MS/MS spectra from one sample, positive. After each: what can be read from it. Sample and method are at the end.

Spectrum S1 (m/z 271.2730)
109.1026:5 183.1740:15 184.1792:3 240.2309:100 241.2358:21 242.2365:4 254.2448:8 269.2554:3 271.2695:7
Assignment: Ion C16H35N2O+, likely [M+H]+ of C16H34N2O; structure open. Confidence 0.99. Elutes at 5.9 min.
Peak assignments: 109.1026 C8H13+ | 183.1740 C12H23O+ | 240.2309 C15H30NO+ | 254.2448 C16H32NO+
Candidates for C16H34N2O [M+H]+, with the chance of each: N-[3-(methylamino)propyl]dodecanamide, CCCCCCCCCCCC(=O)NCCCNC 0.30 | N-(3-aminopropyl)-N-methyldodecanamide, CCCCCCCCCCCC(=O)N(C)CCCN 0.07 | none of these 0.63

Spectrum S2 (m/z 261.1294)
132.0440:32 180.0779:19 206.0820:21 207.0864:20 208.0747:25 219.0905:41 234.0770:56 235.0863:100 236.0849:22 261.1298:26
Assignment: Reads as calcium adduct ion (CaC10H25N2OS+). Confidence 0.57. Elutes at 6.2 min.

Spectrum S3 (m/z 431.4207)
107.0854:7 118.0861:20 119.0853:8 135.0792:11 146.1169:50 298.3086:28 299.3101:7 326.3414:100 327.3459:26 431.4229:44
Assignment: Likely CCCCCCCCCCCCCCCCN(CCO)CCCN(CCO)CCO or a close isomer (C25H54N2O3, [M+H]+). Likely class: Organonitrogen compounds. Confidence 0.72. Elutes at 6.6 min.
Peak assignments: 107.0854 C8H11+ | 118.0861 C5H12NO2+ | 119.0853 C9H11+ | 135.0792 C9H11O+ | 146.1169 C7H16NO2+ | 298.3086 C19H40NO+ | 326.3414 C21H44NO+ | 431.4229 C25H55N2O3+ precursor
Candidates for C25H54N2O3 [M+H]+, with the chance of each: CCCCCCCCCCCCCCCCN(CCO)CCCN(CCO)CCO 0.72 | none of these 0.28

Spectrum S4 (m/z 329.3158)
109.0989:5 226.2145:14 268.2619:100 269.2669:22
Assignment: Ion C19H41N2O2+, likely [M+H]+ of C19H40N2O2; structure open. Confidence 0.78. Elutes at 6.9 min.
Peak assignments: 226.2145 C14H28NO+ | 268.2619 C17H34NO+
Candidates for C19H40N2O2 [M+H]+, with the chance of each: N,N-dimethyl-3-(tetradecanoylamino)propan-1-amine oxide, CCCCCCCCCCCCCC(=O)NCCC[N+](C)(C)[O-] 0.19 | none of these 0.81

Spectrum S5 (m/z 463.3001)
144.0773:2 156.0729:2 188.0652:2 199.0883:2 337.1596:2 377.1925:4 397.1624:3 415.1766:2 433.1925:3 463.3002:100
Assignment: Best ion formula, uncertain: C25H44NaO6+. Another ion of the same compound would help confirm this. Confidence 0.55. Elutes at 8.2 min.
Peak assignments: 337.1596 C16H26NaO6+ | 377.1925 C19H30NaO6+ | 463.3002 C25H44NaO6+ precursor

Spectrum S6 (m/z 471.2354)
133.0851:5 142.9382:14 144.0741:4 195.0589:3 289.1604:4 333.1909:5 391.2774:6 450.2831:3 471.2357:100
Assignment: Losses from the precursor: SO3 to 391.2774. Candidate ion formulas, none certain: C21H44O5PS2+ 0.45. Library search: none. Elutes at 8.6 min.

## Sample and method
Organism listed for the study: Homo sapiens
Acquired on: maXis
Material: child mattress dust
Health: no asthma
Data set: Mattress Dust
